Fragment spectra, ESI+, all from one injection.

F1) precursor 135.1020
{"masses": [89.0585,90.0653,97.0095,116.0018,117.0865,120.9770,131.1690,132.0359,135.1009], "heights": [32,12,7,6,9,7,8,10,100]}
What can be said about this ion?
C6H15O3+; most likely C6H14O3 as [M+H]+. No structure assigned. Retention time: 0.9 min.

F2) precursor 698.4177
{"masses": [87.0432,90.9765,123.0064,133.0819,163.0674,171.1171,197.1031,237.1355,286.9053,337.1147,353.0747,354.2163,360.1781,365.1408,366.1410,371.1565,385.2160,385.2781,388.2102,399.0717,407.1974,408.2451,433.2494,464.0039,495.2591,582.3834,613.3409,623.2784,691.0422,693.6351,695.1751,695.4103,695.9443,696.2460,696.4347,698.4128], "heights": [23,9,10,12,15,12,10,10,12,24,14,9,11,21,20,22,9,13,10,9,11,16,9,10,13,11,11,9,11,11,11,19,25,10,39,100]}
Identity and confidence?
Fragments with one fitting formula: 171.1171 C13H15+, 87.0432 C4H7O2+. Retention time: 5.8 min.

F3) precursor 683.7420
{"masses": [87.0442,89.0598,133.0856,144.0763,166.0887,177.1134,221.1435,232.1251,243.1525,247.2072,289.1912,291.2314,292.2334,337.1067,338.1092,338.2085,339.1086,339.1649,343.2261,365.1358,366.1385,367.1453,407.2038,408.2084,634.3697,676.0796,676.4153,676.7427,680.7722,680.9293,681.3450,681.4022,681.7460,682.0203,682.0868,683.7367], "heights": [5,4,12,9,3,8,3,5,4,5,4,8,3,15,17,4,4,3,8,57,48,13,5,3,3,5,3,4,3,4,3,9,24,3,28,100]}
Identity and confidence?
Fragments with one fitting formula: 144.0763 C5H10N3O2+, 89.0598 C4H9O2+, 87.0442 C4H7O2+. Retention time: 6.0 min.

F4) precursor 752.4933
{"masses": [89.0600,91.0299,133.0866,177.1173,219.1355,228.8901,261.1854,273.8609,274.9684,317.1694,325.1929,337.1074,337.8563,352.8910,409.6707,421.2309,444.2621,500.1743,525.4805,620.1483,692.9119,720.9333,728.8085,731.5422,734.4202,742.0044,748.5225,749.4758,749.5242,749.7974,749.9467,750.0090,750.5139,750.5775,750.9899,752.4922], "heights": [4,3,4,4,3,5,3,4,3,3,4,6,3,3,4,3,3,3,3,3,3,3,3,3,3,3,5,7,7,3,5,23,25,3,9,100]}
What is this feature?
Fragments with one fitting formula: 133.0866 C6H13O3+, 89.0600 C4H9O2+. Often a marker: 133.0866 (polyethylene glycol unit), 89.0600 (polyethylene glycol unit); isomers are possible. Retention time: 8.0 min.

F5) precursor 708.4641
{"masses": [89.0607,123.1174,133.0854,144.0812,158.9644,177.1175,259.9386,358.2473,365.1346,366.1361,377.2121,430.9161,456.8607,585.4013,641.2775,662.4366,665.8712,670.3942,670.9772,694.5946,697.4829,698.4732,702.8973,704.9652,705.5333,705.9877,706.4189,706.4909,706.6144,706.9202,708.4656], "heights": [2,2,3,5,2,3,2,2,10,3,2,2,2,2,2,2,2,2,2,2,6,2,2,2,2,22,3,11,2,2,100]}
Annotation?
Fragments with one fitting formula: 144.0812 C10H10N+, 123.1174 C9H15+. Retention time: 8.1 min.

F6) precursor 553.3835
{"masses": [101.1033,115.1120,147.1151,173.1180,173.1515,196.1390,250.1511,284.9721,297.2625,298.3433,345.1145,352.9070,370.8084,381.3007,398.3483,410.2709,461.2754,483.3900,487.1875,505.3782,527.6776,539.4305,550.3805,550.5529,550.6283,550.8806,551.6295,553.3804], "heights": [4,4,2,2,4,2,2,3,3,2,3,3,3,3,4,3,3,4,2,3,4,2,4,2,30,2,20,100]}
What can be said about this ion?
Neutral losses: CH4S to 505.3782. Fragments with one fitting formula: 173.1180 C9H17O3+, 115.1120 C7H15O+. Retention time: 8.3 min.

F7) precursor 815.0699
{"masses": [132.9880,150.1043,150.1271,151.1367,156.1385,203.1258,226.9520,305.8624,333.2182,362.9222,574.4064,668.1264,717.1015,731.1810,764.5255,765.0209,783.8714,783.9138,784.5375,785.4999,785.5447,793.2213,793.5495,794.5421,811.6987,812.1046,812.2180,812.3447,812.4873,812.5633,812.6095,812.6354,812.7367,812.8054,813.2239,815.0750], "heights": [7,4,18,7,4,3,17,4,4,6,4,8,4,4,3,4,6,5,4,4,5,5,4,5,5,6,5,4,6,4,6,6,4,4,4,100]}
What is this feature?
Fragments with one fitting formula: 156.1385 C9H18NO+, 150.1271 C10H16N+. Retention time: 10.1 min.

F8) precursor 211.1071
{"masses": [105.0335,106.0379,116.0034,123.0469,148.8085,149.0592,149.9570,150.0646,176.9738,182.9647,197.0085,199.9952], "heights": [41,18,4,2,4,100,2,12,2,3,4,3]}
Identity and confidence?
Tentative formulas, best first: C10H15N2O3+, score 0.53. If right, neutral C10H14N2O3, [M+H]+. If C10H15N2O3+: assigned ions: 149.0592 C9H9O2+, 105.0335 C7H5O+. Retention time: 12.8 min.

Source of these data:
Species: Homo sapiens
Mass spectrometer: maXis
Sample metadata: material: feces
Project: Danone fermentation study
Tags: fecal, fermentation, fermented foods
Repository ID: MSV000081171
